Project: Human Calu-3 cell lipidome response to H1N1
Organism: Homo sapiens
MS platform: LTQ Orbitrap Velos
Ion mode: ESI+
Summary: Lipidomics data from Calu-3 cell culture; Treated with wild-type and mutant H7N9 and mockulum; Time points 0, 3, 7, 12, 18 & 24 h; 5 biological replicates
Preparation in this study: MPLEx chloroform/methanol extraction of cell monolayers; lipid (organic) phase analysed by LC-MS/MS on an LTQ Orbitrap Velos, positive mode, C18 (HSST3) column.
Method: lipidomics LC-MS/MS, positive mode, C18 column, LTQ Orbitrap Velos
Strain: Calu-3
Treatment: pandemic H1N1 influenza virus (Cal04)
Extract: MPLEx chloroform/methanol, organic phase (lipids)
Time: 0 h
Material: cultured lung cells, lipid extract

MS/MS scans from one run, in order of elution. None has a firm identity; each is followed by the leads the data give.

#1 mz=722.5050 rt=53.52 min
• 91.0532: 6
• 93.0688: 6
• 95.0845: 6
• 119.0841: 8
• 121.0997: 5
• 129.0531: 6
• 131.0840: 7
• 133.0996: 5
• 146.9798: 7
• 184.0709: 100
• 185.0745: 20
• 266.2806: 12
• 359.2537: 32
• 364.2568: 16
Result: Ion formula probably C39H74NNaO7P+. This ion alone may not settle the call.
Annotated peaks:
- 129.0531: C4H10NaO3+
- 359.2537: C21H36NaO3+

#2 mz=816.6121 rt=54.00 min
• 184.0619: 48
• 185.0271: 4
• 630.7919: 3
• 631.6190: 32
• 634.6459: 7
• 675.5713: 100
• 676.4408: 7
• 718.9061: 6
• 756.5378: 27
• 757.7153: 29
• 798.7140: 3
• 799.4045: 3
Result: Tentatively the lipid PS 39:0 (C45H88NO10P, [M+H-H2O]+).

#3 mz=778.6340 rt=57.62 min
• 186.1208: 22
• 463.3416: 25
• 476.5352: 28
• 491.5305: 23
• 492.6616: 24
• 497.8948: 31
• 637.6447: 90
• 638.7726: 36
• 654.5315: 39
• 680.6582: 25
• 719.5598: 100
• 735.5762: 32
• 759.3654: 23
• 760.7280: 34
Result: Neutral losses: C3H9N to 719.5598, H3PO4 to 680.6582.

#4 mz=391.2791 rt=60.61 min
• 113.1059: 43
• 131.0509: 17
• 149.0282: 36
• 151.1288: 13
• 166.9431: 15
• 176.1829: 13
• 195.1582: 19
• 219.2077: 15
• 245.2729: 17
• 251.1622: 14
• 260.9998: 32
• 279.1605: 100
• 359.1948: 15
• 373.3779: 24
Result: Unknown.

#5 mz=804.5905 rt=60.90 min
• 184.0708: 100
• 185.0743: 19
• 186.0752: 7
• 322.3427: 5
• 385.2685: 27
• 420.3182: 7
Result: Composition C47H83NO7P+; not identified further. A better scan would help confirm this.

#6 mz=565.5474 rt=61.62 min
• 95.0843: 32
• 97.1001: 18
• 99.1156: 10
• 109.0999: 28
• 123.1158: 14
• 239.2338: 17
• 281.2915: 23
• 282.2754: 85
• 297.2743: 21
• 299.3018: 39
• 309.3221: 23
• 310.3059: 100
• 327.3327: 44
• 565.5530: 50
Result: Unassigned.

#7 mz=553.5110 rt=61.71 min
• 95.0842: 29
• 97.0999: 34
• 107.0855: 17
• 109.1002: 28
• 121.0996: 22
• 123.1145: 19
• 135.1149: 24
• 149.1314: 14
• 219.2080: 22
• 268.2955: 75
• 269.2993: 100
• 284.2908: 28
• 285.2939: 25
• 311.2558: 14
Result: Small ions: 107.0855 C8H11+.

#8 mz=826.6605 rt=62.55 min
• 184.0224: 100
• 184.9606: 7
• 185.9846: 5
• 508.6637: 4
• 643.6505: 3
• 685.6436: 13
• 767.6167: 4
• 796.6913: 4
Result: Ion formula probably C48H91NO7P+. The selected precursor is its M+2 isotope peak.

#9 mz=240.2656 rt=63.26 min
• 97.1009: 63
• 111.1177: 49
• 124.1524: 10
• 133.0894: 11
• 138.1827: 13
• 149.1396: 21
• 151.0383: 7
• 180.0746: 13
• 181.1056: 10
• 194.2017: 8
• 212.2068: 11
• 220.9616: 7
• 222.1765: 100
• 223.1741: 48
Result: Not annotated.

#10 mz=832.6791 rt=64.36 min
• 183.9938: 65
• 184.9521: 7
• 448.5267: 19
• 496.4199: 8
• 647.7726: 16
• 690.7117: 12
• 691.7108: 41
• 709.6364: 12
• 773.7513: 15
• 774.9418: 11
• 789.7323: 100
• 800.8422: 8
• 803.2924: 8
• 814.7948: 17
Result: Ion formula probably C47H95NO8P+. A better scan would help confirm this.

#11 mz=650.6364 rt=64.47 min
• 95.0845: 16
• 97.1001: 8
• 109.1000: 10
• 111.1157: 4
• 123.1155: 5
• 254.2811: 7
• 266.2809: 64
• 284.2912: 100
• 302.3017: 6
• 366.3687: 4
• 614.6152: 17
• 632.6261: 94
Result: Neutral losses: H2O to 632.6261, 2 H2O to 614.6152.

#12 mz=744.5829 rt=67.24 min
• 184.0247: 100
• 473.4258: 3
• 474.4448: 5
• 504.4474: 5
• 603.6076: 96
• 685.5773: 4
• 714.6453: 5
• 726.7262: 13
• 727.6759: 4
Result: Ranked ion formulas (unconfirmed): C42H84NO5P2+ (75% of fragment height).

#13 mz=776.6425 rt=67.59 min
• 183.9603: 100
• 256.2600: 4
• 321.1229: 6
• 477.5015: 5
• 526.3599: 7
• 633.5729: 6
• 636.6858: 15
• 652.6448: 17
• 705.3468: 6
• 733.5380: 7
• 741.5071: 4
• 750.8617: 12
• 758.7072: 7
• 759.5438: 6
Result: Ion formula probably C44H89NO7P+. The selected precursor is its M+2 isotope peak.

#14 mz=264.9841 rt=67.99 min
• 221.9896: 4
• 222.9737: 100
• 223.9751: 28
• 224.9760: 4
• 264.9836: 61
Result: Likely inorganic or metal-containing ion.

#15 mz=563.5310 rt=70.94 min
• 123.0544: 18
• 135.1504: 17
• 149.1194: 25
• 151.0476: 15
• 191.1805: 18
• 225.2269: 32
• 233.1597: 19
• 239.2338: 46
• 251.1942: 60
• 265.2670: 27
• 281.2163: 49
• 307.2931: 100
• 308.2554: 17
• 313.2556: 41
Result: No confident match or formula.

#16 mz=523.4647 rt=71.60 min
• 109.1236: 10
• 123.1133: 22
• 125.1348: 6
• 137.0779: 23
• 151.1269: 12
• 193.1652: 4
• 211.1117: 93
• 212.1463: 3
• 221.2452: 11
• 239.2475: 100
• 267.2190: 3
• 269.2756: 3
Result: Ranked ion formulas (unconfirmed): C35H59N2O+ (35% of fragment height).

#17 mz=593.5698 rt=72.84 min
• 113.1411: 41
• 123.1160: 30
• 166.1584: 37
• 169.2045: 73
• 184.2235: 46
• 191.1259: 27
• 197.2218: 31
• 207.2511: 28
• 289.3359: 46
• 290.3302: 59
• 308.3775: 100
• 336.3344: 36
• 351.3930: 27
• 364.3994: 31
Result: Small ions: 166.1584 C11H20N+, 123.1160 C9H15+.

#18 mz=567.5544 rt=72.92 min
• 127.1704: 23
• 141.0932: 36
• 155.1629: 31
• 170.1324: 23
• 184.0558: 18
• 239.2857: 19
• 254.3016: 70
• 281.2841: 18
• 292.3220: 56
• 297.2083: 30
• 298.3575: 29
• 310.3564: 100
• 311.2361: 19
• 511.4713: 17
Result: No annotation.

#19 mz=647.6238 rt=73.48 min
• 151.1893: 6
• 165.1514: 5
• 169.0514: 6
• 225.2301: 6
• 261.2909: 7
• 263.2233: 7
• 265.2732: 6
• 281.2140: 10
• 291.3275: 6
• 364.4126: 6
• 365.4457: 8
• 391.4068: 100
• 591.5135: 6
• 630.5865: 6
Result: Ranked ion formulas (unconfirmed): C45H79N2+ (36% of fragment height).

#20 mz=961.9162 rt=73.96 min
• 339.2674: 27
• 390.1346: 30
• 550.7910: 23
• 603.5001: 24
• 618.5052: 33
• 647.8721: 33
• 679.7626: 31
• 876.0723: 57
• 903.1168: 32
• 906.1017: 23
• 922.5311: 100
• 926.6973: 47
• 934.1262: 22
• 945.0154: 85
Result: Ion formula probably C62H121O6+.

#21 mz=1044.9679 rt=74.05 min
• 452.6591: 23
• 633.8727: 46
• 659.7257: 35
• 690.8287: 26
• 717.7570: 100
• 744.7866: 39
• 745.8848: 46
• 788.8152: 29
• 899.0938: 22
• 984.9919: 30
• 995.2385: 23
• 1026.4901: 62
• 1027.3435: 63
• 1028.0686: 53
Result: Ion formula probably C67H128NO6+. The selected precursor is its M+2 isotope peak.

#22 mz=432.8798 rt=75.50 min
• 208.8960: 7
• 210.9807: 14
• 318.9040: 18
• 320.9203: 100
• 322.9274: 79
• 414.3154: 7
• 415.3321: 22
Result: Likely inorganic or metal-containing ion.

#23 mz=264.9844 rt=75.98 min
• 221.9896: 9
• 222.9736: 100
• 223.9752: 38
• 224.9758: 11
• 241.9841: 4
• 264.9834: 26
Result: Likely inorganic or metal-containing ion.

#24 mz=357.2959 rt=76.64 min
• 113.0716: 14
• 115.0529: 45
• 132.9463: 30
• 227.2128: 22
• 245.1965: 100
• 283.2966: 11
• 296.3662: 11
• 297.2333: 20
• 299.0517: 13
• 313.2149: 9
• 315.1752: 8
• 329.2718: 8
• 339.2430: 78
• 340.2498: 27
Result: Neutral losses: C2H2O3 to 283.2966. Small ions: 113.0716 C5H9N2O+.

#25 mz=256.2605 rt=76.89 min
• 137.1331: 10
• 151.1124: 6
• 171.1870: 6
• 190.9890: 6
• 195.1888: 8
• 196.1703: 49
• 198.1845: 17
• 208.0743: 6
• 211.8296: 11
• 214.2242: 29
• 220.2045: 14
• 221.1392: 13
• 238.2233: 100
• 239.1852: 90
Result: No annotation.

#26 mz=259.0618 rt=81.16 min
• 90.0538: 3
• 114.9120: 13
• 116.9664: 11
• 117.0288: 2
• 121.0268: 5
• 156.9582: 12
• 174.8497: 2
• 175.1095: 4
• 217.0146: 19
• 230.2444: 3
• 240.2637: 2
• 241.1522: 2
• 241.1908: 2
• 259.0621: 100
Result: Neutral losses: C3H6 to 217.0146.

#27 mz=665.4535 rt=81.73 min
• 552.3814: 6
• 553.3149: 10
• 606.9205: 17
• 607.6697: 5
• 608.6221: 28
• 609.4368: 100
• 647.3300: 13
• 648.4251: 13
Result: Ranked ion formulas (unconfirmed): C40H61N2O6+ (41% of fragment height). Neutral losses: NH3 to 648.4251.

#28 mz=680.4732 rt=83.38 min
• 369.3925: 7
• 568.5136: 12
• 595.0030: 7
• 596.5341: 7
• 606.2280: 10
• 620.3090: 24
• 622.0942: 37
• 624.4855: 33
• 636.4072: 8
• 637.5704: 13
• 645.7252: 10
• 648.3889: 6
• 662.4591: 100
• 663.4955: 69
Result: Ion formula probably C38H66NO9+.

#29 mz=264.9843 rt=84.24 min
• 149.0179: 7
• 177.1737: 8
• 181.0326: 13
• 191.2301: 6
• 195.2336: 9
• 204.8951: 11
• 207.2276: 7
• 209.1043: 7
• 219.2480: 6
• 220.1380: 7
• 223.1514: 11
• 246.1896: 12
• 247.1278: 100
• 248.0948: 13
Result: Likely inorganic or metal-containing ion. A better scan would help confirm this.
